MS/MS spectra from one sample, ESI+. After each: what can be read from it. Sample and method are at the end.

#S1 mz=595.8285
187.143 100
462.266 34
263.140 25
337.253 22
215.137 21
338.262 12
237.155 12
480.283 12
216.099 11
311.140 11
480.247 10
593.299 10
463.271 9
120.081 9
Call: Low-mass fragments fit 120.081 C8H10N+. Formula: undetermined. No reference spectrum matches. RT = 232 s

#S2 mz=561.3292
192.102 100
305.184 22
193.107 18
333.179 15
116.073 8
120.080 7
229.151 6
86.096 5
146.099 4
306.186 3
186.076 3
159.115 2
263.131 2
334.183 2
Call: Tentative composition C29H45N4O7+. RT = 248 s.
Peak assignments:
86.096 = C5H12N+
120.080 = C8H10N+
192.102 = C11H14NO2+
305.184 = C17H25N2O3+
333.179 = C18H25N2O4+

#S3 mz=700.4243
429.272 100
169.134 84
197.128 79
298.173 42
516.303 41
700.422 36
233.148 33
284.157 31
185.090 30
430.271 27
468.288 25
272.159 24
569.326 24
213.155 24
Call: Tentative composition C32H58N7O10+. RT = 227 s.
Peak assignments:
169.134 = C9H17N2O+
185.090 = C6H11N5O2+•
197.128 = C10H17N2O2+
272.159 = C12H22N3O4+
284.157 = C8H22N5O6+
430.271 = C24H36N3O4+
516.303 = C23H42N5O8+
569.326 = C26H45N6O8+
700.422 = precursor

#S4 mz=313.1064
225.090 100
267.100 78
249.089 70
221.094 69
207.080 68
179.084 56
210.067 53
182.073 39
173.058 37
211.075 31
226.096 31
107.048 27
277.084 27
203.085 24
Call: Ion C18H17O5+, likely [M+H]+ of C18H16O5; structure open. RT = 244 s.
Peak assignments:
107.048 = C7H7O+
179.084 = C14H11+
182.073 = C13H10O+•
203.085 = C16H11+
207.080 = C15H11O+
210.067 = C14H10O2+•
211.075 = C14H11O2+
225.090 = C15H13O2+ (loss of C3H4O3)
249.089 = C17H13O2+ (loss of CH2O2 + H2O)
267.100 = C17H15O3+ (loss of CH2O2)
277.084 = C18H13O3+ (loss of 2 H2O)

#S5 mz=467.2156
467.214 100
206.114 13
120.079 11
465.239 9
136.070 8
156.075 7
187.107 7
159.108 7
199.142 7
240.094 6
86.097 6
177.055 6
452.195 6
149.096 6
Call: Tentatively JBIR-94, COc1cc(CCC(=O)NCCCCNC(=O)CCc2ccc(O)c(OC)c2)ccc1O (C24H32N2O6, [M+Na]+). Likely class: Phenols. This ion alone may not settle the call. RT = 237 s.
Peak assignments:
86.097 = C5H12N+
120.079 = C6H11NNa+
149.096 = C10H13O+
177.055 = C10H9O3+
187.107 = C8H15N2O3+
199.142 = C8H20N2NaO2+
206.114 = C10H17NNaO2+
240.094 = C19H12+•
467.214 = precursor

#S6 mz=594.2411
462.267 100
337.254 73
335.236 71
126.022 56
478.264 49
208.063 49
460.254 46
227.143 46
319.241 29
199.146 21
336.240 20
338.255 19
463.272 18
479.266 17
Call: Tentative composition C26H44NO10S2+. Likely class: Steroids and steroid derivatives. RT = 242 s.
Chance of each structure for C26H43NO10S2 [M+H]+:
CC(CCC(=O)NCCS(=O)(=O)O)C1CCC2C3C(O)C=C4CC(OS(=O)(=O)O)CCC4(C)C3CC(O)C12C (0.30)
not listed (0.70)
Peak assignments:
126.022 = C2H8NO3S+
208.063 = C7H14NO4S+
227.143 = C16H19O+
319.241 = C24H31+
335.236 = C24H31O+

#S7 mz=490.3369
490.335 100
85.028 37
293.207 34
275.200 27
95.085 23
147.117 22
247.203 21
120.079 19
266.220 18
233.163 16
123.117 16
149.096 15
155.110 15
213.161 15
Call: Low-mass fragments fit 147.117 C11H15+, 123.117 C9H15+, 95.085 C7H11+, 85.028 C4H5O2+. Formula: undetermined. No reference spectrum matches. RT = 266 s

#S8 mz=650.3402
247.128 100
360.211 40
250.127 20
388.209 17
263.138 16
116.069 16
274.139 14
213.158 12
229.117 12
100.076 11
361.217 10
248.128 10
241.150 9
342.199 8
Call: Ion C31H48N5O10+, likely [M+H]+ of C31H47N5O10; structure open. Likely class: Carboxylic acids and derivatives. RT = 230 s.
Peak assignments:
100.076 = C5H10NO+
229.117 = C10H17N2O4+
241.150 = C7H21N4O5+
247.128 = C10H19N2O5+
248.128 = C14H18NO3+
250.127 = C10H20NO6+
263.138 = C14H19N2O3+
274.139 = C11H20N3O5+
342.199 = C11H28N5O7+
360.211 = C16H30N3O6+

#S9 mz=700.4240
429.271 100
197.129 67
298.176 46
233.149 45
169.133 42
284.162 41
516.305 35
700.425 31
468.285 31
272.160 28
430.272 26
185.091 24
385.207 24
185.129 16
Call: Tentative composition C32H58N7O10+. RT = 228 s.
Peak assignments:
169.133 = C9H17N2O+
185.091 = C8H13N2O3+
185.129 = C9H17N2O2+
197.129 = C10H17N2O2+
233.149 = C10H21N2O4+
284.162 = C14H18N7+
516.305 = C23H42N5O8+
700.425 = precursor

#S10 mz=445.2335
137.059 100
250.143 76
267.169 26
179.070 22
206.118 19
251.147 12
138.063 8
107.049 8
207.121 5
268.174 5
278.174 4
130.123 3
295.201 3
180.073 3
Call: Tentatively JBIR-94, COc1cc(CCC(=O)NCCCCNC(=O)CCc2ccc(O)c(OC)c2)ccc1O (C24H32N2O6, [M+H]+). Likely class: Phenols. RT = 237 s.
Chance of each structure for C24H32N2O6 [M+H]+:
JBIR-94, COc1cc(CCC(=O)NCCCCNC(=O)CCc2ccc(O)c(OC)c2)ccc1O (0.60)
COc1ccc(CCC(=O)NCCCCNC(=O)CCc2ccc(OC)c(O)c2)cc1O (in silico) (0.03)
not listed (0.37)
Peak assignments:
107.049 = C7H7O+
137.059 = C8H9O2+
179.070 = C10H11O3+
206.118 = C12H16NO2+
250.143 = C14H20NO3+
267.169 = C14H23N2O3+

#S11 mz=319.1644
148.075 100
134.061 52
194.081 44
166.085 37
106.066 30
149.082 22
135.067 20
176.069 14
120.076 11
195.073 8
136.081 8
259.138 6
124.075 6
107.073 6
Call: Ion C17H23N2O4+, likely [M+H]+ of C17H22N2O4; structure open. RT = 246 s.
Peak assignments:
106.066 = C7H8N+
124.075 = C7H10NO+
134.061 = C8H8NO+
148.075 = C9H10NO+
149.082 = C6H13O4+
166.085 = C9H12NO2+
176.069 = C10H10NO2+
194.081 = C10H12NO3+

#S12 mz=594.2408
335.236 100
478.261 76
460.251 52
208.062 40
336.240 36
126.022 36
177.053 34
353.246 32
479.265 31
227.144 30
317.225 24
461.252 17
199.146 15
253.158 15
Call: Ion C26H44NO10S2+, likely [M+H]+ of C26H43NO10S2; structure open. Likely class: Steroids and steroid derivatives. RT = 239 s.
Chance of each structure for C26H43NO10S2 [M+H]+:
CC(CCC(=O)NCCS(=O)(=O)O)C1CCC2C3C(=O)CC4CC(OS(=O)(=O)O)CCC4(C)C3CC(O)C12C (in silico) (0.04)
CC(CCC(=O)NCCS(=O)(=O)O)C1CCC2C3C(OS(=O)(=O)O)CC4CC(=O)CCC4(C)C3CC(O)C12C (in silico) (0.03)
CC(CCC(=O)NCCS(=O)(=O)O)C1CCC2C3C(O)CC4CC(=O)CCC4(C)C3CC(OS(=O)(=O)O)C12C (in silico) (0.03)
not listed (0.90)
Peak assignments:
126.022 = C2H8NO3S+
177.053 = C10H9O3+
208.062 = C7H14NO4S+
227.144 = C16H19O+
253.158 = C18H21O+
317.225 = C24H29+
335.236 = C24H31O+
353.246 = C24H33O2+
478.261 = C22H40NO10+

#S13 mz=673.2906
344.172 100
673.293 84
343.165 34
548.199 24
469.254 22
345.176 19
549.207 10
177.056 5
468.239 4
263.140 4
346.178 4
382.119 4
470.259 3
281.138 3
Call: Formula candidates: C29H45N4O14+ (score 0.15, explains 93%). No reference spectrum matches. RT = 240 s

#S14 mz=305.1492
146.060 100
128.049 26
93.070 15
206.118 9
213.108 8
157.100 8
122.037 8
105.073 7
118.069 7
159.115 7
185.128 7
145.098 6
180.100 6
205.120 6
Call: Ion C16H21N2O4+, likely [M+H]+ of C16H20N2O4; structure open. RT = 250 s.
Peak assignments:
93.070 = C7H9+
128.049 = C9H6N+
146.060 = C9H8NO+
185.128 = C9H17N2O2+
206.118 = C12H16NO2+ (loss of C4H5NO2)

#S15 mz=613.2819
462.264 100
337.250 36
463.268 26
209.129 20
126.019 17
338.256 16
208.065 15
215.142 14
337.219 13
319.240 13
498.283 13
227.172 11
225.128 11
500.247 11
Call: Ion C26H49N2O10S2+, likely [M+NH4]+ of C26H45NO10S2; structure open. RT = 244 s.
Chance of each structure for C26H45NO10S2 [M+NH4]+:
3-Sulfocholyltaurine, CC(CCC(=O)NCCS(=O)(=O)O)C1CCC2C3C(O)CC4CC(OS(=O)(=O)O)CCC4(C)C3CC(O)C12C (0.32)
CC(CCC(=O)NCCS(=O)(=O)O)C1CCC2C3C(OS(=O)(=O)O)CC4CC(O)CCC4(C)C3CC(O)C12C (0.10)
not listed (0.58)
Peak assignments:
126.019 = C5H4NO3+
208.065 = C7H14NO4S+
209.129 = C11H17N2O2+
215.142 = C15H19O+
225.128 = C16H17O+
337.219 = C20H33O2S+
500.247 = C25H42NO5S2+

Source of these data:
Organism: Mus musculus
Instrument: maXis
Preparation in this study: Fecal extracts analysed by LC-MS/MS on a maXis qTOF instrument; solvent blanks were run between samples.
Method: maXis qTOF, LC-MS/MS
Material: feces
Treatment: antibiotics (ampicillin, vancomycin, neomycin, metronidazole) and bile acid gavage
Time: before antibiotics
Study: Antibiotic Mice Gavage Fecal Longitudinal Study
Tags: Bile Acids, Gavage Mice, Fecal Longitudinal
